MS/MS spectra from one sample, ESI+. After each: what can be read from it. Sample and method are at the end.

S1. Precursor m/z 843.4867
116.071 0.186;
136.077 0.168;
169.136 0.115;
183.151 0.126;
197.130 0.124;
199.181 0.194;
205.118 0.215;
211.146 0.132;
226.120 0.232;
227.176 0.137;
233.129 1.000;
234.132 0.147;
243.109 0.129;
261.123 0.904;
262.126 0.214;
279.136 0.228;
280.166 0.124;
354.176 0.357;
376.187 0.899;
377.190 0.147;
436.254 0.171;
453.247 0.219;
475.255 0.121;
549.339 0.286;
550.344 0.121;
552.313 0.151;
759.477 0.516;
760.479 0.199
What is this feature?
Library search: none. No formula scored well. Small ions: 116.071 C5H10NO2+. RT 4.1 min.

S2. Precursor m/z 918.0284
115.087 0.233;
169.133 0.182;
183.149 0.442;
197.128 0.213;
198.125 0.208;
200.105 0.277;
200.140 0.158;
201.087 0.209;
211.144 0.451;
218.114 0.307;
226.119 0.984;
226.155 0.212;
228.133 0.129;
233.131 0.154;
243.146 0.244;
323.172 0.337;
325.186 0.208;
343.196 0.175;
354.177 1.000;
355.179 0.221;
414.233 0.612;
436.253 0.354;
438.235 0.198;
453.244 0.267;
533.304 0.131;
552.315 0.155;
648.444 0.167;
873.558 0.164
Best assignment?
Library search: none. No formula scored well. Small ions: 115.087 C5H11N2O+. RT 4.2 min.

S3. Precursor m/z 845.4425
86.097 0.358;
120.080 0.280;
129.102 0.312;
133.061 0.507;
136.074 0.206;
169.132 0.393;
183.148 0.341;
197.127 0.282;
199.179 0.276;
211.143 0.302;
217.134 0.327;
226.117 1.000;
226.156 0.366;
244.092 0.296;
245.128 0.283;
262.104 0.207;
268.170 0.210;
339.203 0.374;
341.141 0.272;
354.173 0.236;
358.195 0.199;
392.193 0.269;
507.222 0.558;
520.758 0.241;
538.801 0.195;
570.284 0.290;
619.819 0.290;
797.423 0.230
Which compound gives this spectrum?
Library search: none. No formula scored well. Small ions: 86.097 C5H12N+. Possible markers: 86.097 (leucine or isoleucine immonium). RT 4.2 min.

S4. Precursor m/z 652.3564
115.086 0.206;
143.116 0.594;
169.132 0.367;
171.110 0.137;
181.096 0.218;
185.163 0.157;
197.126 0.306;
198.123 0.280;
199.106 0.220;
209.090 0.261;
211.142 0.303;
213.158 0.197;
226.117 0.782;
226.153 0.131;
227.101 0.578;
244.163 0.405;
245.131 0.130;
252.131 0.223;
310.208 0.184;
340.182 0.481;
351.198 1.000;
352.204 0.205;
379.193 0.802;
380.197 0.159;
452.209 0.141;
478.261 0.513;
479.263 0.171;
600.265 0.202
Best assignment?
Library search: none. No formula scored well. Small ions: 115.086 C5H11N2O+. RT 4.2 min.

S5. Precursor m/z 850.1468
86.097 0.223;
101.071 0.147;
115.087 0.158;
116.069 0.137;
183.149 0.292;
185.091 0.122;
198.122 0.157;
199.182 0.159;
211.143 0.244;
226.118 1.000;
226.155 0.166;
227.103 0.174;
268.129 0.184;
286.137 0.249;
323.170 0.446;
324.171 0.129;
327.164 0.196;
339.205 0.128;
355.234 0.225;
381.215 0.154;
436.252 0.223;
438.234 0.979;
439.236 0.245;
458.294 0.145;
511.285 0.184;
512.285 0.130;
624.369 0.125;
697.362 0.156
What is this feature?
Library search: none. No formula scored well. Small ions: 115.087 C5H11N2O+, 101.071 C4H9N2O+, 86.097 C5H12N+. Possible markers: 86.097 (leucine or isoleucine immonium). RT 4.3 min.

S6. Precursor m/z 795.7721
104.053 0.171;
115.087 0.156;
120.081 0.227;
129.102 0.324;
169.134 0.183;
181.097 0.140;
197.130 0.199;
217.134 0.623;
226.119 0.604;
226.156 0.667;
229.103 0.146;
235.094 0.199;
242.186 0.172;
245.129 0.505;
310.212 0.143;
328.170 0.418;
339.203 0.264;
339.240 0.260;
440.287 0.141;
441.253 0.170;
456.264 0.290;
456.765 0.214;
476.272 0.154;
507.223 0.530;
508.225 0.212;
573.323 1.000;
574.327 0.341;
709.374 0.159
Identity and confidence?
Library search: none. No formula scored well. Small ions: 120.081 C8H10N+, 115.087 C5H11N2O+. Possible markers: 120.081 (phenylalanine immonium). RT 4.3 min.

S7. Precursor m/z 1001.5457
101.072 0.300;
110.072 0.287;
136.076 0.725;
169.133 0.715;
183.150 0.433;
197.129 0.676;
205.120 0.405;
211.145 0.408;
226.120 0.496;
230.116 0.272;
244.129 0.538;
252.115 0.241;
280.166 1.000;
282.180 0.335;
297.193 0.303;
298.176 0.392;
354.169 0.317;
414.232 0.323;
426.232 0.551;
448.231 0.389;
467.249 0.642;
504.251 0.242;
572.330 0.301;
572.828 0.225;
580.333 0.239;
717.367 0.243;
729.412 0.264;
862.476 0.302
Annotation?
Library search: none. No formula scored well. Small ions: 101.072 C4H9N2O+. RT 4.3 min.

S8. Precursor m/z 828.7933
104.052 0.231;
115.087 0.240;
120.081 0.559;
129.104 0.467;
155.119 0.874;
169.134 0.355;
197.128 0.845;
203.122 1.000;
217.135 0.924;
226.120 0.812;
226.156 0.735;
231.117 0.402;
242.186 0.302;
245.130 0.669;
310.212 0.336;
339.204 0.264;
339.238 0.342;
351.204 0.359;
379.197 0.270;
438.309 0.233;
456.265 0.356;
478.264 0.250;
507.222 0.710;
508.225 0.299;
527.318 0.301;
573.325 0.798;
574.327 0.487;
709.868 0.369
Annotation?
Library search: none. No formula scored well. Small ions: 115.087 C5H11N2O+. RT 4.3 min.

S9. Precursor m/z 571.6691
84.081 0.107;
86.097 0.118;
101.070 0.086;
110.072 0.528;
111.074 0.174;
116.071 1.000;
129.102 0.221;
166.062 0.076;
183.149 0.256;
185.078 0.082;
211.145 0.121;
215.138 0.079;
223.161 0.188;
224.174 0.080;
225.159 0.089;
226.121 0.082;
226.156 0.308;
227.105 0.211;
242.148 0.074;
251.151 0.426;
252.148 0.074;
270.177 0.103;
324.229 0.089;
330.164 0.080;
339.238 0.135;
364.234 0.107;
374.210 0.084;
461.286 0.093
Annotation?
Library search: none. No formula scored well. Small ions: 116.071 C5H10NO2+, 101.070 C4H9N2O+, 86.097 C5H12N+, 84.081 C5H10N+. RT 4.3 min.

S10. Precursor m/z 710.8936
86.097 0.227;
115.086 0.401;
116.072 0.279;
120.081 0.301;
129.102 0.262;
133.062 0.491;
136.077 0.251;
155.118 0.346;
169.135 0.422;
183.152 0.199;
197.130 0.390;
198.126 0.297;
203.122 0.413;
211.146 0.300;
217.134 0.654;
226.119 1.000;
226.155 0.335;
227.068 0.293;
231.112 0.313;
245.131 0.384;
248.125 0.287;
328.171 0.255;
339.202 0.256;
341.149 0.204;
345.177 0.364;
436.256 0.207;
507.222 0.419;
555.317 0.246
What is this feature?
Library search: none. No formula scored well. Small ions: 116.072 C5H10NO2+, 115.086 C5H11N2O+, 86.097 C5H12N+. Possible markers: 86.097 (leucine or isoleucine immonium). RT 4.4 min.

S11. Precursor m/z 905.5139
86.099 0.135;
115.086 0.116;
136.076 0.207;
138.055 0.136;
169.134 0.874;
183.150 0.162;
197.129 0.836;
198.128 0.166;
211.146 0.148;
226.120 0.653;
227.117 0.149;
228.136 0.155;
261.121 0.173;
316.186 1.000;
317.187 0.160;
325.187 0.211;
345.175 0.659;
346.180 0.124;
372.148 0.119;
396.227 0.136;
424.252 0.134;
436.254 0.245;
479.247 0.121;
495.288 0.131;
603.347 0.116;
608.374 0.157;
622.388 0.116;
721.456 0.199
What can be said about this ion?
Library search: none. No formula scored well. Small ions: 115.086 C5H11N2O+. RT 4.5 min.

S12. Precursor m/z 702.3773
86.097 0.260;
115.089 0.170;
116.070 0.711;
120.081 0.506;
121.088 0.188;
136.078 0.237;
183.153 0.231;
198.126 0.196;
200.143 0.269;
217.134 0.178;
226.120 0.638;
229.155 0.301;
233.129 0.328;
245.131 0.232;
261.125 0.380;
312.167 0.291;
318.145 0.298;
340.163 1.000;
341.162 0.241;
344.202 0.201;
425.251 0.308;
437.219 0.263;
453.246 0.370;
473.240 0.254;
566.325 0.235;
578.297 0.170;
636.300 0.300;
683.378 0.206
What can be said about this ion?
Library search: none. No formula scored well. Small ions: 116.070 C5H10NO2+, 86.097 C5H12N+. Possible markers: 86.097 (leucine or isoleucine immonium). RT 4.9 min.

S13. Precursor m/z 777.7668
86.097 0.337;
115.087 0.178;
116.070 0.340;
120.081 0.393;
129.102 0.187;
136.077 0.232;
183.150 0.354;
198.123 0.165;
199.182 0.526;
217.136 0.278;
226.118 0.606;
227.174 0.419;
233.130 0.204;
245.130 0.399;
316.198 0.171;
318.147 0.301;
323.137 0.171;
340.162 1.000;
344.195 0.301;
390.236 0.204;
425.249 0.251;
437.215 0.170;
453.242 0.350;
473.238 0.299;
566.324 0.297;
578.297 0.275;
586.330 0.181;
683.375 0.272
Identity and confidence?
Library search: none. No formula scored well. Small ions: 116.070 C5H10NO2+, 115.087 C5H11N2O+, 86.097 C5H12N+. Possible markers: 86.097 (leucine or isoleucine immonium). RT 5.1 min.

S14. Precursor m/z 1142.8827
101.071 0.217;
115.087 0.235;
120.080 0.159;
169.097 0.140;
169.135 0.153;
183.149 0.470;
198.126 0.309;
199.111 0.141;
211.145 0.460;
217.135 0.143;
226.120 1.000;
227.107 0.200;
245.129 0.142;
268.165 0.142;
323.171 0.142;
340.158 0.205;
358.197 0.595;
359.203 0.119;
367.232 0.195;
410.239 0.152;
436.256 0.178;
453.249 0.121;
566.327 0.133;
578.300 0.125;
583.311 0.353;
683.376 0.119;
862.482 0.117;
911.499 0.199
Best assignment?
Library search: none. No formula scored well. Small ions: 169.135 C9H17N2O+, 115.087 C5H11N2O+, 101.071 C4H9N2O+. RT 5.3 min.

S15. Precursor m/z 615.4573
135.000 0.063;
145.083 0.066;
151.099 0.071;
158.081 0.083;
165.949 0.085;
258.979 0.086;
289.185 0.094;
301.215 0.345;
309.008 0.069;
316.907 0.073;
317.201 0.144;
318.212 0.063;
319.226 1.000;
319.267 0.109;
320.049 0.074;
320.228 0.435;
324.209 0.084;
325.205 0.072 (C18H29O5+);
336.190 0.065;
338.146 0.072;
339.190 0.064;
341.210 0.166 (C20H30NaO3+);
345.112 0.064;
353.198 0.076;
399.165 0.073;
442.859 0.065;
463.703 0.069;
478.132 0.065
What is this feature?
Ion formula C36H64NaO6+; adduct and structure open. A better scan would help confirm this. RT 6.7 min.

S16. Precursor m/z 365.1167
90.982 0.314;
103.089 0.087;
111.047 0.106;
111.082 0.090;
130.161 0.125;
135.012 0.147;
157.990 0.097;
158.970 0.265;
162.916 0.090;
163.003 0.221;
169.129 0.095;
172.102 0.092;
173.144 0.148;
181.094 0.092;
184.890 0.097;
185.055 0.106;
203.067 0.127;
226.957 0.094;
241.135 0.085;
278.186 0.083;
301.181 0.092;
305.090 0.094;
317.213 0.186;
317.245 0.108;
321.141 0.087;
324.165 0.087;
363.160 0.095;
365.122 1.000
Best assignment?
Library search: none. No formula scored well. Precursor loses C6H12O6 to 185.055. RT 11.2 min.

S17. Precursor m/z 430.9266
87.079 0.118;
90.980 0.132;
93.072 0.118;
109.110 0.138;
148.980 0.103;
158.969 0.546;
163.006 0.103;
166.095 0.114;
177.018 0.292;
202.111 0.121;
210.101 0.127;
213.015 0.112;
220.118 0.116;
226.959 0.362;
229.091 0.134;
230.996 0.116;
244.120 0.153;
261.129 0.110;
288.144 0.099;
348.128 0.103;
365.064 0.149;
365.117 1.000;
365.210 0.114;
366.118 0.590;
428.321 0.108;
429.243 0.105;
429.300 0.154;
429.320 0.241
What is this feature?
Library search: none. No formula scored well. Small ions: 93.072 C7H9+. RT 11.6 min.

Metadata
Species: Homo sapiens
Mass spectrometer: maXis
Material: breast milk
Method: RPLC positive mode, maXis impact HD
Dataset: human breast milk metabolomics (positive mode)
